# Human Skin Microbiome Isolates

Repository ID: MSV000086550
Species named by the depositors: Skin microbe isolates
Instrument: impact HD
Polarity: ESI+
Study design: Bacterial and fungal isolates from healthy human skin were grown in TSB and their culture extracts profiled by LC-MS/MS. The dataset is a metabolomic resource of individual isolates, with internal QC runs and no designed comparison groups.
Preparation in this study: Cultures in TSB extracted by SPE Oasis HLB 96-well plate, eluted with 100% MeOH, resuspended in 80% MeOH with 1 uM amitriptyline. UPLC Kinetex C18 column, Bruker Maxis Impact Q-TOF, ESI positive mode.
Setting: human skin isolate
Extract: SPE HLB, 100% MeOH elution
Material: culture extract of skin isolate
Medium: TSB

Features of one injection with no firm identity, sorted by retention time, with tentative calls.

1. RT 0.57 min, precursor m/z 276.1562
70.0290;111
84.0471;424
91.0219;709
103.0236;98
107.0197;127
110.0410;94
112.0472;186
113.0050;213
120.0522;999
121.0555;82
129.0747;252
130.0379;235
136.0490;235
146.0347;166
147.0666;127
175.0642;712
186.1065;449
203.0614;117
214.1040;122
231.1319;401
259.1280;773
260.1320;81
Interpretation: Neutral losses: NH3 to 259.1280. Low-mass fragments fit 147.0666 C7H7N4+, 70.0290 C3H4NO+. Formula: undetermined. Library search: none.

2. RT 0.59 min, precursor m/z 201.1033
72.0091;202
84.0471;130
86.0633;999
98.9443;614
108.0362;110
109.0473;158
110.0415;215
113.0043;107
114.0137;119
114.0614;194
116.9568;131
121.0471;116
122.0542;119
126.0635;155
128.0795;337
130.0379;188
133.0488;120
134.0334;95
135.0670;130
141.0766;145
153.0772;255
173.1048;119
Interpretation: Formula: undetermined. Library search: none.

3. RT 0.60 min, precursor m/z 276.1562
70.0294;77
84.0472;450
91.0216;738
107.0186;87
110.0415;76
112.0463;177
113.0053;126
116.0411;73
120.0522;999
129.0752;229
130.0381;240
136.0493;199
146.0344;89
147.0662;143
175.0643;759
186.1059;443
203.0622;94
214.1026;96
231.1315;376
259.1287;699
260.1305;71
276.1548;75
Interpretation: Neutral losses: NH3 to 259.1287. Low-mass fragments fit 147.0662 C7H7N4+. Formula: undetermined. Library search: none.

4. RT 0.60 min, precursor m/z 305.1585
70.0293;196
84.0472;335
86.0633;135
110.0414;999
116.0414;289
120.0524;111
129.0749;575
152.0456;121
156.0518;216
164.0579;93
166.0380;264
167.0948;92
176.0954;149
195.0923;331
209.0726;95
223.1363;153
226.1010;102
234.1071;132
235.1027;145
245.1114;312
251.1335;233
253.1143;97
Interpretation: Low-mass fragments fit 152.0456 C6H6N3O2+. Formula: undetermined. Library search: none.

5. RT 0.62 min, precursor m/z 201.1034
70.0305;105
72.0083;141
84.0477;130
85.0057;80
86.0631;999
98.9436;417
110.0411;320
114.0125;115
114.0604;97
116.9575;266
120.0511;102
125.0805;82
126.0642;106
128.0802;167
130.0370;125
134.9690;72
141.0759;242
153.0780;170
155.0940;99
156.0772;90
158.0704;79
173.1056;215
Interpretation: Formula: undetermined. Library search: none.

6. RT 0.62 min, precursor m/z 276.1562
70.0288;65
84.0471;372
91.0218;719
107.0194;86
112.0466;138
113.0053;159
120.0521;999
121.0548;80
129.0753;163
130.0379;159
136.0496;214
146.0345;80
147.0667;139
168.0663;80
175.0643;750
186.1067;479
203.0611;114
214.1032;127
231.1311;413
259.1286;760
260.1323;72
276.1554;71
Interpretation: Neutral losses: NH3 to 259.1286. Low-mass fragments fit 147.0667 C7H7N4+, 70.0288 C3H4NO+. Formula: undetermined. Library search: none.

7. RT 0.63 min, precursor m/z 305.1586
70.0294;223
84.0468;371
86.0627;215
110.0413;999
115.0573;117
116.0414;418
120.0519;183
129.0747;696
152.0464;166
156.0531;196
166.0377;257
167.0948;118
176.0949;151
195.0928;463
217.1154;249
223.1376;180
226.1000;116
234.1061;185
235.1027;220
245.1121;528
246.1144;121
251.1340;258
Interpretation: Formula: undetermined. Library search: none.

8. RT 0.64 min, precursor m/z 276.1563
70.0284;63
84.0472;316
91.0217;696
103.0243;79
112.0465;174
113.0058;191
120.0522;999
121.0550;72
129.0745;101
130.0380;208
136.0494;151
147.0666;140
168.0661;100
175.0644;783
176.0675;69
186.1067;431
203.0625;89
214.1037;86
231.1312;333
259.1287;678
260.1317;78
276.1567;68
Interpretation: Neutral losses: NH3 to 259.1287. Low-mass fragments fit 147.0666 C7H7N4+, 70.0284 C3H4NO+. Formula: undetermined. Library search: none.

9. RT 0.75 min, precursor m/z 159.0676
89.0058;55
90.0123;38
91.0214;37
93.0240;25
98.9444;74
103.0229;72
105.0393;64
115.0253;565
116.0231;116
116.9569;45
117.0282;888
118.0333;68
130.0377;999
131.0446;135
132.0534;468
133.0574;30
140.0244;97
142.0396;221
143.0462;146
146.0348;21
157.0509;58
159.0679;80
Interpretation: Neutral losses: NH3 to 142.0396. Low-mass fragments fit 157.0509 C8H5N4+. Formula: undetermined. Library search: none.

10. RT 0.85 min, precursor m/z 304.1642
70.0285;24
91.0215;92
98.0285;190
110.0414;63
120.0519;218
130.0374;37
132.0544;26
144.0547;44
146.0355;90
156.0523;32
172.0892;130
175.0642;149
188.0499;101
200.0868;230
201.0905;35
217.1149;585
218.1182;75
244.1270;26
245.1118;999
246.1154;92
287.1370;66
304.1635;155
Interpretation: Probably not a sample metabolite as such: magnesium adduct ion, MgC14H29O3Cl+. Confidence 0.91.

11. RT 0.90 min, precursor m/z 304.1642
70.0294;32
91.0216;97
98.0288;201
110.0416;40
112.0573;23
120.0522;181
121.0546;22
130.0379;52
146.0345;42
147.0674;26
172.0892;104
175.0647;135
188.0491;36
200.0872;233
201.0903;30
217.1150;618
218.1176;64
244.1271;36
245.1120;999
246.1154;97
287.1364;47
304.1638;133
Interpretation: Probably not a sample metabolite as such: magnesium adduct ion, MgC14H29O3Cl+. Confidence 0.91.

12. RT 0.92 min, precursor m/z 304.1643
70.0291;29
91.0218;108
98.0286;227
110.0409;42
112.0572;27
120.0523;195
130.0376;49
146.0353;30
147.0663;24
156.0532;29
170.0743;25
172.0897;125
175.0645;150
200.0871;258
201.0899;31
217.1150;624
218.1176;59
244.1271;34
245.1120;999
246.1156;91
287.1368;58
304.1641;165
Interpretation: Probably not a sample metabolite as such: magnesium adduct ion, MgC14H29O3Cl+. Confidence 0.91.

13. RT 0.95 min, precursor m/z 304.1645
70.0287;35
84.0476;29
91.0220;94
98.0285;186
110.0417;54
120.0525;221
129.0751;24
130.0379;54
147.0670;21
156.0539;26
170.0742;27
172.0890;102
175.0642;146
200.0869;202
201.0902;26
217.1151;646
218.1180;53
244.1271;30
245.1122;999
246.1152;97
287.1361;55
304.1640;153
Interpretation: Probably not a sample metabolite as such: magnesium adduct ion, MgC14H29O3Cl+. Confidence 0.91.

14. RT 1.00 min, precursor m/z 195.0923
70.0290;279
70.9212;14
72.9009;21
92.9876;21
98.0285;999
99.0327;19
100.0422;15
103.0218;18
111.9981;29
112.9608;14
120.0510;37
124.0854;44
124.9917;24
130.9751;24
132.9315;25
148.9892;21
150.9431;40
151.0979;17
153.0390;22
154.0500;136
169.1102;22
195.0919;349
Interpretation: Formula: undetermined. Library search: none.

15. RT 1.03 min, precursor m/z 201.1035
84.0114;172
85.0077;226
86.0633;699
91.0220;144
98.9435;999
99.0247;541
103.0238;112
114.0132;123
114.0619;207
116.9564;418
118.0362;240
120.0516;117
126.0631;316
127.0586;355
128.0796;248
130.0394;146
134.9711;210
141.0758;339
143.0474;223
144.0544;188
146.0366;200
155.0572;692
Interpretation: Formula: undetermined. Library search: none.

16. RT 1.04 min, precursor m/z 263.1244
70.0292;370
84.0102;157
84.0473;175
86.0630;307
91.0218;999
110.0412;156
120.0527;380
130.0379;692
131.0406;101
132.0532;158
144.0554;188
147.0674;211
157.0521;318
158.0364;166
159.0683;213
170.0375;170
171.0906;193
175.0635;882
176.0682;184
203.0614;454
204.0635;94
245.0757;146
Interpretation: Low-mass fragments fit 144.0554 C8H6N3+, 70.0292 C3H4NO+. Formula: undetermined. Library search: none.

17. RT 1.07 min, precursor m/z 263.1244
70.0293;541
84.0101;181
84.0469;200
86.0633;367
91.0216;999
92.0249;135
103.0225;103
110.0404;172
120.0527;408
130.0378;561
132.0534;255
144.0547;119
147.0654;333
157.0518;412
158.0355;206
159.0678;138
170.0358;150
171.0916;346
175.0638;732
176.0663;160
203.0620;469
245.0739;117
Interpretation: Low-mass fragments fit 147.0654 C6H11O4+. Formula: undetermined. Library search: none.

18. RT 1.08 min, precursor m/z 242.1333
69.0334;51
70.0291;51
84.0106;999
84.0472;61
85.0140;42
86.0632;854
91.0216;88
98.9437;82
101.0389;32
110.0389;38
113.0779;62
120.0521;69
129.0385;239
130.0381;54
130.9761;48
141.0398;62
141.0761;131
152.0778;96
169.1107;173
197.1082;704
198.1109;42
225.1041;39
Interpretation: Low-mass fragments fit 70.0291 C3H4NO+, 69.0334 C4H5O+. Formula: undetermined. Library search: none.

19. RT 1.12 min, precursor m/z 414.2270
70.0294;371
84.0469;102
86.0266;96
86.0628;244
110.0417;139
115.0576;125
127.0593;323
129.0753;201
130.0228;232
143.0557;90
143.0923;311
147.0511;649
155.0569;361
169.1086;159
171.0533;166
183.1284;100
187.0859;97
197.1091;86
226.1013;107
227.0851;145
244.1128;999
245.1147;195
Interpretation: Probably not a sample metabolite as such: magnesium adduct ion, MgC18H36N3O4S+. Confidence 0.63.

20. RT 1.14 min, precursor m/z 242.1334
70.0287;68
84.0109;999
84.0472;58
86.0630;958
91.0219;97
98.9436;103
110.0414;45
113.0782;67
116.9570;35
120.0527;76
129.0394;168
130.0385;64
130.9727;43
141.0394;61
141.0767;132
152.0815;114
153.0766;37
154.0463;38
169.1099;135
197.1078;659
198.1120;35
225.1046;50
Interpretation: Low-mass fragments fit 152.0815 C7H10N3O+, 70.0287 C3H4NO+. Formula: undetermined. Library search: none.

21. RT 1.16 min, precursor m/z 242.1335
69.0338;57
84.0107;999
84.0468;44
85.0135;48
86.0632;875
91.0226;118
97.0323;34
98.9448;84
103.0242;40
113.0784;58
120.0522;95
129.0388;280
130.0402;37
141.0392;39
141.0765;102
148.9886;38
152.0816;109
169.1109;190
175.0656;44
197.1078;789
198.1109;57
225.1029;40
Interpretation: Low-mass fragments fit 152.0816 C7H10N3O+, 69.0338 C4H5O+. Formula: undetermined. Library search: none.

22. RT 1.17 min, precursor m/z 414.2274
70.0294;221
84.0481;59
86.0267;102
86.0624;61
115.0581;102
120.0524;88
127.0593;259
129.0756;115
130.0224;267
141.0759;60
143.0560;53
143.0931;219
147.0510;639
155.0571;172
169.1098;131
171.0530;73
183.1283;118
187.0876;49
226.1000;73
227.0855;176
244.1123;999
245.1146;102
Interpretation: Probably not a sample metabolite as such: magnesium adduct ion, MgC18H36N3O4S+. Confidence 0.63.
